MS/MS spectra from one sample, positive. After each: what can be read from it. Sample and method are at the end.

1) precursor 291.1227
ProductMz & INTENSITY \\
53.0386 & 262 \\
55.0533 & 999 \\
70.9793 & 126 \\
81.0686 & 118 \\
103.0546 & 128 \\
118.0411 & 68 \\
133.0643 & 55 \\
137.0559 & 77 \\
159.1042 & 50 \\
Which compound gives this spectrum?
Ion formula probably C16H19O5+. tR 4.1 min.
Ranked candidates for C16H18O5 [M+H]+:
C=C(C)COC(=O)c1ccccc1C(=O)OCC1(C)CO1, p=0.27
not listed, p=0.73
Fragment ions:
133.0643 = C9H9O+
103.0546 = C8H7+
81.0686 = C6H9+
55.0533 = C4H7+
53.0386 = C4H5+

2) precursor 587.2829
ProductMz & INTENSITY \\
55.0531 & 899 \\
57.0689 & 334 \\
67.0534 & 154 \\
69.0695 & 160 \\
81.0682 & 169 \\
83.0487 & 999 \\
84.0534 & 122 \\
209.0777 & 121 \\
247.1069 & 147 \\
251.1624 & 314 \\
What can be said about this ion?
Likely formula C30H44O10 ([M+Na]+, ion C30H44NaO10+). tR 4.8 min.
Ranked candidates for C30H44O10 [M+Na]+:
CC=C(C)C(=O)OC(c1cc(OC)c2c(c1)OCO2)C(C)OC(=O)C(C)(O)C(C)OC(=O)CCCCCCCC (in silico), p=0.15
not listed, p=0.85
Fragment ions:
209.0777 = C9H14NaO4+
83.0487 = C5H7O+
69.0695 = C5H9+
67.0534 = C5H7+
57.0689 = C4H9+
55.0531 = C4H7+

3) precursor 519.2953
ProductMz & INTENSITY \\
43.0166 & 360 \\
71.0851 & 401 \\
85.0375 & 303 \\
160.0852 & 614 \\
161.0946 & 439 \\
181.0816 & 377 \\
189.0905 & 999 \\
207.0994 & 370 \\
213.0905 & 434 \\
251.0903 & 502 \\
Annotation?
Ion formula probably C29H43O8+. This scan alone may not settle the call. tR 4.9 min.
Fragment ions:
251.0903 = C13H15O5+
213.0905 = C14H13O2+
189.0905 = C12H13O2+
161.0946 = C11H13O+
71.0851 = C5H11+
43.0166 = C2H3O+

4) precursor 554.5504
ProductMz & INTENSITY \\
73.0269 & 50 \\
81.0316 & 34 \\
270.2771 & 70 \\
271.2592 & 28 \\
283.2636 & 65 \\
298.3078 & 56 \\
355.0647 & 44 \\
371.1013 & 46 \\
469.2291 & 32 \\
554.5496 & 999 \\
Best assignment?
Ion formula probably C35H72NO3+. tR 5.0 min.

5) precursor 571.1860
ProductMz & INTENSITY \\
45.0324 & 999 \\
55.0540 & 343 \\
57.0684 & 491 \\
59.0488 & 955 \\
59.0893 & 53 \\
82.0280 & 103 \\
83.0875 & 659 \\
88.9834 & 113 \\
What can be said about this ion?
Small ions: 59.0488 C3H7O+, 55.0540 C4H7+, 45.0324 C2H5O+. tR 5.0 min.

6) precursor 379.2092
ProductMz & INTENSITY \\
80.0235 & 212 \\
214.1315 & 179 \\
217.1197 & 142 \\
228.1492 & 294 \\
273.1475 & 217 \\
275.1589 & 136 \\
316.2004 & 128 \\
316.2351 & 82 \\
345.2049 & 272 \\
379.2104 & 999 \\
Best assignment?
Likely formula C19H32O6 ([M+Na]+, ion C19H32NaO6+). tR 5.0 min.
Fragment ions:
379.2104 = C19H32NaO6+ precursor
316.2004 = C18H29NaO3+•
217.1197 = C12H18NaO2+
214.1315 = C13H19NaO+•

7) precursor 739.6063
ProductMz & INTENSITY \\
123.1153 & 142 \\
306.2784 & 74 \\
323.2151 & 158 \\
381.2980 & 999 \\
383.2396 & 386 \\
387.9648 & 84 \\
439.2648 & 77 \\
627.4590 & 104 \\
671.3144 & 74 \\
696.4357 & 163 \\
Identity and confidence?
Ion formula probably C42H84NaO8+. This scan alone may not settle the call. tR 5.2 min.

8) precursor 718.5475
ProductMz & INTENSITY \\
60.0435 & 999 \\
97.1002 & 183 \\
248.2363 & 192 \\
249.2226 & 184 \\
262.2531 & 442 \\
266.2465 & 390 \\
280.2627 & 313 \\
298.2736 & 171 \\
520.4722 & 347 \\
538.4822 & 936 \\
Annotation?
Likely formula C39H75NO10 ([M+H]+, ion C39H76NO10+). tR 5.4 min.
Fragment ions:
538.4822 = C33H64NO4+
520.4722 = C33H62NO3+
298.2736 = C18H36NO2+
280.2627 = C18H34NO+
266.2465 = C17H32NO+
262.2531 = C18H32N+
249.2226 = C17H29O+
248.2363 = C17H30N+
97.1002 = C7H13+
60.0435 = C2H6NO+

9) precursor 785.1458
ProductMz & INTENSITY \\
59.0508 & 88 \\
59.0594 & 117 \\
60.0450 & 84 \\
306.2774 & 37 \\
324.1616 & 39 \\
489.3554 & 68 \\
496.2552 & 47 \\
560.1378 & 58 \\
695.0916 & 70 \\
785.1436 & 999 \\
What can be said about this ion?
Small ions: 60.0450 C2H6NO+, 59.0594 C2H7N2+. tR 5.4 min.

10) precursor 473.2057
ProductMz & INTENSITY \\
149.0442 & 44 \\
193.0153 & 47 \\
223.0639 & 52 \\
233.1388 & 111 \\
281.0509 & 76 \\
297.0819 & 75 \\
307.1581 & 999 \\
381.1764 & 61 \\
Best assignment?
Ranked ion formulas (unconfirmed): C20H33N4O7S+ (score 0.17, explains 91%). tR 5.5 min.

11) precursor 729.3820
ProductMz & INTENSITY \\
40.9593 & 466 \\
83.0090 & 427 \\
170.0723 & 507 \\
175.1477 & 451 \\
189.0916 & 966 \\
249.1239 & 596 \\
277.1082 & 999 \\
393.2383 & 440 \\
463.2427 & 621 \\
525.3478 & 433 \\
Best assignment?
Ion formula probably C38H58NaO12+. This scan alone may not settle the call. tR 5.5 min.
Fragment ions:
463.2427 = C27H36NaO5+
393.2383 = C24H34NaO3+
277.1082 = C15H17O5+
249.1239 = C16H18NaO+
189.0916 = C12H13O2+
175.1477 = C13H19+
170.0723 = C12H10O+•
83.0090 = C2H4NaO2+

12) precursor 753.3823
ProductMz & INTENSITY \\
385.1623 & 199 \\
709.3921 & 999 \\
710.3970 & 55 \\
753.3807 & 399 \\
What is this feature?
Ranked ion formulas (unconfirmed): C40H58NaO12+ (score 0.26, explains 81%). Mass differences fit CO2 to 709.3921. tR 5.6 min.

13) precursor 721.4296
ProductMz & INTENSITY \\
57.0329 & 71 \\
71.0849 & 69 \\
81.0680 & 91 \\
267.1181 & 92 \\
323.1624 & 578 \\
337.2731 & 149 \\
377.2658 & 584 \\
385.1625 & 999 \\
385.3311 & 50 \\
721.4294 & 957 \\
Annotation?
Small ions: 71.0849 C5H11+, 57.0329 C3H5O+. tR 5.8 min.

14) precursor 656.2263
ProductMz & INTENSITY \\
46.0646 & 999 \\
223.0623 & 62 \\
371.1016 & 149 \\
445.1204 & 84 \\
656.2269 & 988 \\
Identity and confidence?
Ranked ion formulas (unconfirmed): C40H34NO8+ (score 0.13, explains 92%). Small ions: 46.0646 C2H8N+. tR 6.0 min.

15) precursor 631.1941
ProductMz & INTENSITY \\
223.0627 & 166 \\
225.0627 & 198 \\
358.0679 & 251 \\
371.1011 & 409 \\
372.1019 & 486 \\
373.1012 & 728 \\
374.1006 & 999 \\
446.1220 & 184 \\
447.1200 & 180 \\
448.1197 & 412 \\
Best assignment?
Likely siloxane background ion. This scan alone may not settle the call. tR 6.0 min.

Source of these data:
Organism or sample type: Thapsia garganica
Preparation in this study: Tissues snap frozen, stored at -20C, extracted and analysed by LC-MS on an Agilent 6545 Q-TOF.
Project: Thapsia Chemical Defense
